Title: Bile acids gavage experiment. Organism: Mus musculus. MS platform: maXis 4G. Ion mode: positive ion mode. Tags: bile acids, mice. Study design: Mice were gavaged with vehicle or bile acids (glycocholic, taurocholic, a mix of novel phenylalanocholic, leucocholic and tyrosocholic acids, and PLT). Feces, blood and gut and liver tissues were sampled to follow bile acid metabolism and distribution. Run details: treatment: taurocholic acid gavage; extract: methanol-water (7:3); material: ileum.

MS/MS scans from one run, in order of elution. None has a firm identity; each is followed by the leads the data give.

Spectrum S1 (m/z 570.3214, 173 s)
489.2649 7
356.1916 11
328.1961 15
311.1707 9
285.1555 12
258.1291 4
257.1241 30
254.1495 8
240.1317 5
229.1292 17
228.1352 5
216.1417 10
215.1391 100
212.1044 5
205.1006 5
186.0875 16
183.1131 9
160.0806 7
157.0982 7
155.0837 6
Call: C25H44N7O8+; most likely C25H43N7O8 as [M+H]+. No structure assigned.
Fragment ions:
157.0982 = C7H13N2O2+
183.1131 = C9H15N2O2+
186.0875 = C7H12N3O3+
205.1006 = C16H13+
215.1391 = C10H19N2O3+
228.1352 = C10H18N3O3+
229.1292 = C9H17N4O3+
254.1495 = C12H20N3O3+
328.1961 = C13H30NO8+
356.1916 = C15H26N5O5+
489.2649 = C20H37N6O8+

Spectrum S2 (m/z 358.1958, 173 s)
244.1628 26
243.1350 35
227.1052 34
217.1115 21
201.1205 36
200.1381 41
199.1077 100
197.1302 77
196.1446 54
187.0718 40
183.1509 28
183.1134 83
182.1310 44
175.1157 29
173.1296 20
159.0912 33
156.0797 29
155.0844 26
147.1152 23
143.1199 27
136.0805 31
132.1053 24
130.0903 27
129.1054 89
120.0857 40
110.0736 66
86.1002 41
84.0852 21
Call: Precursor loses C6H10O5 to 196.1446. Fragments with one fitting formula: 159.0912 C10H11N2+. Possible markers: 159.0912 (tryptophan immonium).

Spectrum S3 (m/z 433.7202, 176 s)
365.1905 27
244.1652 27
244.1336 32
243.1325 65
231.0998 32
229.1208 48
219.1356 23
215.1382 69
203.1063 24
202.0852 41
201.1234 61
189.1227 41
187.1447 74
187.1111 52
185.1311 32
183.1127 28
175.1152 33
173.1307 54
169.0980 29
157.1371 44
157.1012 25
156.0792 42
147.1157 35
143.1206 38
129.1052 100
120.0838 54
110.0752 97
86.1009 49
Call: Fragments with one fitting formula: 157.1012 C12H13+.

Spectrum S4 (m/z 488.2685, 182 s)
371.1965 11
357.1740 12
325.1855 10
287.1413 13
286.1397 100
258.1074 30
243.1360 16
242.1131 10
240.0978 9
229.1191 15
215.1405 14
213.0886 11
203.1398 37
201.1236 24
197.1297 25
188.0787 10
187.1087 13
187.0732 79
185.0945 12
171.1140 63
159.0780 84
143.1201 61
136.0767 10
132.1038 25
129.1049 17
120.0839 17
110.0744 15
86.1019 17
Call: Fragments with one fitting formula: 136.0767 C8H10NO+.

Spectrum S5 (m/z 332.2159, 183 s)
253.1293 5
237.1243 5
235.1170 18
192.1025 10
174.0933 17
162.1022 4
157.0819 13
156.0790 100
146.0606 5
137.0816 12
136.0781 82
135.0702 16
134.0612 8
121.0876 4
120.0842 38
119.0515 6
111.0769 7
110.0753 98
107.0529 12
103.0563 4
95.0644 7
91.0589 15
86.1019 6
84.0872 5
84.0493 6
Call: Ion formula C15H30N3O5+; adduct and structure open. A better scan would help confirm this. Some main peaks are unassigned, so the spectrum may be mixed.

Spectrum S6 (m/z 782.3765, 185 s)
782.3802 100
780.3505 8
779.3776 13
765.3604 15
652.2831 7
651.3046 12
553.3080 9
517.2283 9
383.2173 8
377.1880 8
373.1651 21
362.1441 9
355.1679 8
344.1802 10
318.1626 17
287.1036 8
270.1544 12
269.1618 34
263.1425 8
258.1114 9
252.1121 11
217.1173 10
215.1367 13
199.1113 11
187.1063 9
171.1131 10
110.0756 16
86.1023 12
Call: Fragments with one fitting formula: 171.1131 C8H15N2O2+.

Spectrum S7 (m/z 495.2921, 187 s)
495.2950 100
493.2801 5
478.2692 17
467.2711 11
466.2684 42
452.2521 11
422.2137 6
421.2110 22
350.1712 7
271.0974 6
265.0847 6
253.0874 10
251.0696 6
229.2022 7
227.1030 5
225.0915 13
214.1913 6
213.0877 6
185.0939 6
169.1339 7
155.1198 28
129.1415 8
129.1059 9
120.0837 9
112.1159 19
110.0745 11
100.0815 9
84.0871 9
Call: Tentative composition C28H39N4O4+. A better scan would help confirm this.

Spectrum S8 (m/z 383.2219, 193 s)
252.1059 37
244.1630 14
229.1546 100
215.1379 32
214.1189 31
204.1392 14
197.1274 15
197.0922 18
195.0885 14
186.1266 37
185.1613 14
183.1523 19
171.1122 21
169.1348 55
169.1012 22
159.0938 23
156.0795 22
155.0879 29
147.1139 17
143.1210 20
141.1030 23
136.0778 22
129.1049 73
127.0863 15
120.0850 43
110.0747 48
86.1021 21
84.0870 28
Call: Fragments with one fitting formula: 169.1012 C13H13+, 141.1030 C7H13N2O+.

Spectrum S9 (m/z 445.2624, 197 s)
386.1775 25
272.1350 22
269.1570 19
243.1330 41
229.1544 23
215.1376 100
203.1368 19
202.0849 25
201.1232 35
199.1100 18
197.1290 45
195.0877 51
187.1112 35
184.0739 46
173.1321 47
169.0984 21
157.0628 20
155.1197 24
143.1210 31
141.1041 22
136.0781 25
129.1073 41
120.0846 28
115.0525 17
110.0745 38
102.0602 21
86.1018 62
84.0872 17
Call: Fragments with one fitting formula: 173.1321 C13H17+.

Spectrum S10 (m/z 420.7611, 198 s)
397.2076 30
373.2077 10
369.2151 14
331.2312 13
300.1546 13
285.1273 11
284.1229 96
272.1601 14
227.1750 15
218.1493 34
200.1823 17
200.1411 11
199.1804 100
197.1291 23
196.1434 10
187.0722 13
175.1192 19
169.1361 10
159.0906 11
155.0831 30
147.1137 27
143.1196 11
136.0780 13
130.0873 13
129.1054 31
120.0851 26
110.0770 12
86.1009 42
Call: Fragments with one fitting formula: 130.0873 C6H12NO2+.

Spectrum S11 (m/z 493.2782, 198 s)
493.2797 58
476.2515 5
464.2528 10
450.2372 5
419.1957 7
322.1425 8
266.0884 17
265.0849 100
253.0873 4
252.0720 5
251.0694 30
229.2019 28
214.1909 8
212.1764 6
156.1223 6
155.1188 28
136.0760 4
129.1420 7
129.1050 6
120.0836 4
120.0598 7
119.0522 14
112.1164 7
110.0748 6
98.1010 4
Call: [M+H]+ of C28H36N4O4; a weak lead is O=C1CC2NCCCNCCCCN(CCCN1)C(=O)C1c3c(cccc32)OC1c1ccc(O)cc1 or something close to it.
Possible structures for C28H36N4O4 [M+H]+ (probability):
O=C1C2c3cc(ccc3OC2c2ccc(O)cc2)C2CC(O)=NCCCN1CCCCNCCCN2, p=0.27
O=C1CC2NCCCNCCCCN(CCCN1)C(=O)C=Cc1ccc(O)c(c1)Oc1ccc2cc1, p=0.15
O=C1CC2NCCCNCCCCN(CCCN1)C(=O)C1c3c(cccc32)OC1c1ccc(O)cc1, p=0.14
not listed, p=0.44
Fragment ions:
136.0760 = C8H10NO+
155.1188 = C8H15N2O+
212.1764 = C11H22N3O+
214.1909 = C11H24N3O+
229.2019 = C11H25N4O+
253.0873 = C16H13O3+
419.1957 = C25H27N2O4+
450.2372 = C26H32N3O4+
464.2528 = C27H34N3O4+
493.2797 = C28H37N4O4+ (precursor)

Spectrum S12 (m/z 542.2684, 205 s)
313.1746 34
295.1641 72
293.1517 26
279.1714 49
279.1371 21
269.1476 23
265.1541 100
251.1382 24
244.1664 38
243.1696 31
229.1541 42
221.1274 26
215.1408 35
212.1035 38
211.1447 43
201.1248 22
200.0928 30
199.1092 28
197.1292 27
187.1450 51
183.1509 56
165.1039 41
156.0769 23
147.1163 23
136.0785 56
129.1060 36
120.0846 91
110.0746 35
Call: C25H40N3O10+; most likely C25H39N3O10 as [M+H]+. No structure assigned. A better scan would help confirm this.
Possible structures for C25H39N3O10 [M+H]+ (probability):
CC(C)CC(NC(=O)C(NCC(=O)C(O)C(O)C(O)CO)C(C)O)C(=O)NC(Cc1ccccc1)C(=O)O (in silico), p=0.15
not listed, p=0.85
Fragment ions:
147.1163 = C11H15+
156.0769 = C6H10N3O2+
187.1450 = C9H19N2O2+
197.1292 = C10H17N2O2+
200.0928 = C9H14NO4+
211.1447 = C11H19N2O2+
212.1035 = C9H14N3O3+
229.1541 = C11H21N2O3+
243.1696 = C12H23N2O3+
244.1664 = C11H22N3O3+
251.1382 = C13H19N2O3+
265.1541 = C14H21N2O3+
279.1714 = C15H23N2O3+
293.1517 = C18H19N3O+•
295.1641 = C15H23N2O4+
313.1746 = C15H25N2O5+

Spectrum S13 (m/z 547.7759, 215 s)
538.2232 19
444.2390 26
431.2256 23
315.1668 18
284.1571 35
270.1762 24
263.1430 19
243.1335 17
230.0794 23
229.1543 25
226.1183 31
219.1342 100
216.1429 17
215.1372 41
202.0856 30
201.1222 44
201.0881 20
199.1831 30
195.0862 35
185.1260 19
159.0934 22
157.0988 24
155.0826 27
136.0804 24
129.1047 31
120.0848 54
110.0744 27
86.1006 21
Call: Unassigned.

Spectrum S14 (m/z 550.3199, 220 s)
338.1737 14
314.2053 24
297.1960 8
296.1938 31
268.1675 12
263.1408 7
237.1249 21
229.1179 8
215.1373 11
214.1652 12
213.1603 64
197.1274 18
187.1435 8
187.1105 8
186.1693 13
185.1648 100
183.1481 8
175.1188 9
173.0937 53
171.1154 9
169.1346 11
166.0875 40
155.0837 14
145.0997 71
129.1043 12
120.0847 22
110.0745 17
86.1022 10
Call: Tentative composition C27H44N5O7+. This ion alone may not settle the call.
Fragment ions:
169.1346 = C9H17N2O+
175.1188 = C6H15N4O2+
185.1648 = C10H21N2O+
187.1435 = C9H19N2O2+
197.1274 = C8H15N5O+•
213.1603 = C11H21N2O2+
229.1179 = C10H17N2O4+
296.1938 = C10H26N5O5+
314.2053 = C10H28N5O6+
338.1737 = C18H26O6+•

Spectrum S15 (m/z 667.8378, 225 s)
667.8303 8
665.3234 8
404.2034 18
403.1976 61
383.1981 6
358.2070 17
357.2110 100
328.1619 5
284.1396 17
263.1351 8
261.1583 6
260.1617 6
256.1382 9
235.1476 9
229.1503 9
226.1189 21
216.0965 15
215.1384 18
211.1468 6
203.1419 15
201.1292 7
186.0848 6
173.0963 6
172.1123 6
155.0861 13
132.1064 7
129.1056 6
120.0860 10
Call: Fragments with one fitting formula: 172.1123 C12H14N+, 155.0861 C12H11+.

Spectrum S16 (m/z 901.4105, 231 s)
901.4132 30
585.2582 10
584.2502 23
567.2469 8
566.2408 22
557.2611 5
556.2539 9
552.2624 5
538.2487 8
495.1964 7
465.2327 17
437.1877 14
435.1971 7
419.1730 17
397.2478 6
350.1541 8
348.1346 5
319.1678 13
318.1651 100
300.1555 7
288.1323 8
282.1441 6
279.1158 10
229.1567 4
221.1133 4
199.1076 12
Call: Tentative composition C42H61N8O12S+.
Fragment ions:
221.1133 = C8H17N2O5+
901.4132 = C42H61N8O12S+ (precursor)

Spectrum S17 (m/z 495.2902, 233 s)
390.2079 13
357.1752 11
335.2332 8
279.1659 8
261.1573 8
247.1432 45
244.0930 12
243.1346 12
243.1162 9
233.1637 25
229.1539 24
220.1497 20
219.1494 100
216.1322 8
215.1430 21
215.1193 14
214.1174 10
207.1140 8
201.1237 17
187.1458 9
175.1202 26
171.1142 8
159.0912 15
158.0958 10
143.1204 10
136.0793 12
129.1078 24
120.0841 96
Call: Fragments with one fitting formula: 159.0912 C10H11N2+, 158.0958 C11H12N+.

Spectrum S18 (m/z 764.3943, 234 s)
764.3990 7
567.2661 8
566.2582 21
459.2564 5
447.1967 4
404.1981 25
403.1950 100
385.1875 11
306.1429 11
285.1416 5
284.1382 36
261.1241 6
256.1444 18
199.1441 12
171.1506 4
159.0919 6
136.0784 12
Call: [M+H]+ of C39H53N7O9; probably CC(C)C(N)C(=O)NC(C(=O)NC(Cc1ccc(O)cc1)C(=O)N1CCCC1C(=O)NC(Cc1c[nH]c2ccccc12)C(=O)NC(C(=O)O)C(C)O)C(C)C or a near isomer. Class: Polypeptides.
Possible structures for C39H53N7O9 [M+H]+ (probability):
CC(C)C(N)C(=O)NC(C(=O)NC(Cc1ccc(O)cc1)C(=O)N1CCCC1C(=O)NC(Cc1c[nH]c2ccccc12)C(=O)NC(C(=O)O)C(C)O)C(C)C, p=0.73
not listed, p=0.27
Fragment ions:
159.0919 = C10H11N2+
199.1441 = C10H19N2O2+
256.1444 = C15H18N3O+
261.1241 = C14H17N2O3+
459.2564 = C19H35N6O7+
566.2582 = C24H36N7O9+
764.3990 = C39H54N7O9+ (precursor)

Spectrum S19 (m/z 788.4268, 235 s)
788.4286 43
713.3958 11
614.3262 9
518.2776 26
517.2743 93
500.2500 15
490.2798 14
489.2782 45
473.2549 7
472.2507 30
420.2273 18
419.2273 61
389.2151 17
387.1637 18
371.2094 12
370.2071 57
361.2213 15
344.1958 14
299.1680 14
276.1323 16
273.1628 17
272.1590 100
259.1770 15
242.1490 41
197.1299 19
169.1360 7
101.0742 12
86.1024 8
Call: Tentative composition C37H58N9O10+.
Fragment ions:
259.1770 = C11H23N4O3+
276.1323 = C10H14N9O+
299.1680 = C8H23N6O6+
713.3958 = C35H53N8O8+
788.4286 = C37H58N9O10+ (precursor)
